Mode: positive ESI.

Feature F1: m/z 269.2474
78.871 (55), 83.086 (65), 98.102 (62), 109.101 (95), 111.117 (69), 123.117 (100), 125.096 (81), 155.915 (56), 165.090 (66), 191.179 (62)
Best ion formula, uncertain: C17H33O2+. The spectrum may be mixed. Eluted at 150 s. Collision energy 30.

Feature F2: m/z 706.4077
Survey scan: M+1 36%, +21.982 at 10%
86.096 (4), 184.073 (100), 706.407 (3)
Best ion formula, uncertain: C38H61NO9P+. Another ion of the same compound would help confirm this. Eluted at 150 s. Collision energy 30.

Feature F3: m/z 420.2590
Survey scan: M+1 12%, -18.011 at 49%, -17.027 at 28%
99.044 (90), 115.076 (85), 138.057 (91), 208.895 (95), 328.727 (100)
Best ion formula, uncertain: C20H38NO8+. A better scan would help confirm this. Some main peaks are unassigned, so the spectrum may be mixed. Eluted at 150 s. Collision energy 30.

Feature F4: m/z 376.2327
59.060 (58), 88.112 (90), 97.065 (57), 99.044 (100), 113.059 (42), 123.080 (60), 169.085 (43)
Best ion formula, uncertain: C18H34NO7+. The spectrum may be mixed. Eluted at 150 s. Collision energy 30.

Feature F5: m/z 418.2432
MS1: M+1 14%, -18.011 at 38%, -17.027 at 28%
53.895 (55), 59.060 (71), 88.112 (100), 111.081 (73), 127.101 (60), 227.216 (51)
Best ion formula, uncertain: C20H36NO8+. A better scan would help confirm this. Some main peaks are unassigned, so the spectrum may be mixed. Eluted at 151 s. Collision energy 30.

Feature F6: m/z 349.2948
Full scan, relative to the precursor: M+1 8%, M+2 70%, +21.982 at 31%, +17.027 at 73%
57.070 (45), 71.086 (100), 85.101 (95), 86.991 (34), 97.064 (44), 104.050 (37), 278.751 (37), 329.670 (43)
Fragments: 85.101 C6H13+, 71.086 C5H11+. Best ion formula, uncertain: C19H41O5+. Eluted at 151 s. Collision energy 30.
Ranked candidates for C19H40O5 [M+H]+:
2-[2-[2-(2-undecoxyethoxy)ethoxy]ethoxy]ethanol, CCCCCCCCCCCOCCOCCOCCOCCO (11%)
something else (89%)

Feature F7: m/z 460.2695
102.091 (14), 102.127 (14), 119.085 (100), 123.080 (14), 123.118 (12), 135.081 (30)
Best ion formula, uncertain: C26H38NO6+. A better scan would help confirm this. The spectrum may be mixed. Eluted at 151 s. Collision energy 30.

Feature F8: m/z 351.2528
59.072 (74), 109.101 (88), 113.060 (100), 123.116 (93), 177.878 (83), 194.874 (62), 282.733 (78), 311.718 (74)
Best ion formula, uncertain: C21H35O4+. Some main peaks are unassigned, so the spectrum may be mixed. The spectrum may be mixed. Eluted at 151 s. Collision energy 30.

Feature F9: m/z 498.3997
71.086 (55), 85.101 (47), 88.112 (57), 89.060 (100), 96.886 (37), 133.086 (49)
Best ion formula, uncertain: C25H56NO8+. The spectrum may be mixed. Eluted at 151 s. Collision energy 30.

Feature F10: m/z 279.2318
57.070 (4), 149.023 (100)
Ion formula C18H31O2+; adduct and structure open. A better scan would help confirm this. Some main peaks are unassigned, so the spectrum may be mixed. The spectrum may be mixed. Eluted at 151 s. Collision energy 30.

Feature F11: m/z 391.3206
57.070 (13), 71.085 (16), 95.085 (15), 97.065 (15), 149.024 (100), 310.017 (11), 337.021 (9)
Fragments: 97.065 C6H9O+, 95.085 C7H11+, 71.085 C5H11+. Ion formula C25H43O3+; adduct and structure open. The spectrum may be mixed. Eluted at 151 s. Collision energy 30.

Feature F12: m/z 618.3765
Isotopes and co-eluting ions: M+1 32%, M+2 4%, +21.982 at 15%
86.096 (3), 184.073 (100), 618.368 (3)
Best ion formula, uncertain: C31H57NO9P+. Eluted at 152 s. Collision energy 30.

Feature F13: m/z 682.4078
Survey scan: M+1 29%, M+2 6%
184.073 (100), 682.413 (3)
Tentatively the lipid PS 30:4 (C36H62NO10P, [M+H-H2O]+). A better scan would help confirm this. Eluted at 152 s. Collision energy 30.

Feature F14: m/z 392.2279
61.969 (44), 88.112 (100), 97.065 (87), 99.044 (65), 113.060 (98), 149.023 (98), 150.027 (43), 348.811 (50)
Fragments: 149.023 C8H5O3+, 113.060 C6H9O2+, 97.065 C6H9O+. Best ion formula, uncertain: C18H34NO8+. The spectrum may be mixed. Eluted at 152 s. Collision energy 30.

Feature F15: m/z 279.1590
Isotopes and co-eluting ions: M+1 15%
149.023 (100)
C16H23O4+; most likely C16H22O4 as [M+H]+. No structure assigned. Eluted at 152 s. Collision energy 30.
Ranked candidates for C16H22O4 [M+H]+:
Dibutyl phthalate, CCCCOC(=O)c1ccccc1C(=O)OCCCC (30%)
Diisobutyl phthalate, CC(C)COC(=O)c1ccccc1C(=O)OCC(C)C (8%)
something else (62%)

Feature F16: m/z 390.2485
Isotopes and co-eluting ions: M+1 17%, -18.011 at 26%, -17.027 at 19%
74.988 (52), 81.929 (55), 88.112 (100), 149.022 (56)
Best ion formula, uncertain: C19H36NO7+. A better scan would help confirm this. Eluted at 152 s. Collision energy 30.

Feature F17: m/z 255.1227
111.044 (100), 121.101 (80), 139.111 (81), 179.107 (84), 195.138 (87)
Main product ions: 179.107 C11H15O2+, 139.111 C9H15O+, 121.101 C9H13+, 111.044 C6H7O2+. Best ion formula, uncertain: C13H19O5+. The spectrum may be mixed. Eluted at 152 s. Collision energy 30.

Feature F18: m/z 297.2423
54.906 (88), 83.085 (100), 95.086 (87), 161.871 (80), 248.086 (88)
Fragment formulas: 95.086 C7H11+, 83.085 C6H11+. Best ion formula, uncertain: C18H33O3+. Some main peaks are unassigned, so the spectrum may be mixed. The spectrum may be mixed. Eluted at 152 s. Collision energy 30.

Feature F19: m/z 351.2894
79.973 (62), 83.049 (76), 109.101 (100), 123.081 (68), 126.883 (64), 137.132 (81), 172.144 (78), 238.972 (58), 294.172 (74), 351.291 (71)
Best ion formula, uncertain: C22H39O3+. The spectrum may be mixed. Eluted at 152 s. Collision energy 30.

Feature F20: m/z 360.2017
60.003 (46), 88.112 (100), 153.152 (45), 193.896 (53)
Best ion formula, uncertain: C17H30NO7+. A better scan would help confirm this. The spectrum may be mixed. Eluted at 152 s. Collision energy 30.

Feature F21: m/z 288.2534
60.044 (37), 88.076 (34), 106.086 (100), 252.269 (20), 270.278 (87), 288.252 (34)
Main product ions: 106.086 C4H12NO2+, 88.076 C4H10NO+, 60.044 C2H6NO+. Likely Lauryl diethanolamide, CCCCCCCCCCCC(=O)N(CCO)CCO or a close isomer (C16H33NO3, [M+H]+). Class: Fatty Acyls. The spectrum may be mixed. Eluted at 153 s. Collision energy 30.
Ranked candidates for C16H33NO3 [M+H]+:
Lauryl diethanolamide, CCCCCCCCCCCC(=O)N(CCO)CCO (76%)
something else (24%)

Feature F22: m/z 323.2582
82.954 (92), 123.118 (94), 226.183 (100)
Ion formula C20H35O3+; adduct and structure open. A better scan would help confirm this. The spectrum may be mixed. Eluted at 153 s. Collision energy 30.

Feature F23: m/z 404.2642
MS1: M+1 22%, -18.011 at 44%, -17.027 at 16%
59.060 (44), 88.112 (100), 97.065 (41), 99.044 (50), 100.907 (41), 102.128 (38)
Best ion formula, uncertain: C20H38NO7+. A better scan would help confirm this. Eluted at 153 s. Collision energy 30.

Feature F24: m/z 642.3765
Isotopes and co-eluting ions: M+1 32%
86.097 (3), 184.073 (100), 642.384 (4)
Best ion formula, uncertain: C33H57NO9P+. A better scan would help confirm this. Eluted at 153 s. Collision energy 30.

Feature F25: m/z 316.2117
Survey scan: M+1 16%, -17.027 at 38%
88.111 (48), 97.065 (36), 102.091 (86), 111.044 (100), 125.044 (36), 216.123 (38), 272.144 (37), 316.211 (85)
Main product ions: 111.044 C6H7O2+, 102.091 C5H12NO+. Best ion formula, uncertain: C16H30NO5+. Eluted at 153 s. Collision energy 30.

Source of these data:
Sample origin: Caenorhabditis elegans
Mass spectrometer: Thermo Orbitrap ID-X Tribrid
Sample: time: day 1 adult; genotype: osm-8(dr170) ptr-23(dr180) double mutant; material: whole worms (day 1 adults); medium: NGM plates with OP50, 51 mM NaCl; method: positive mode lipidomics, C18; sample source: C.Elegans tissue
Title: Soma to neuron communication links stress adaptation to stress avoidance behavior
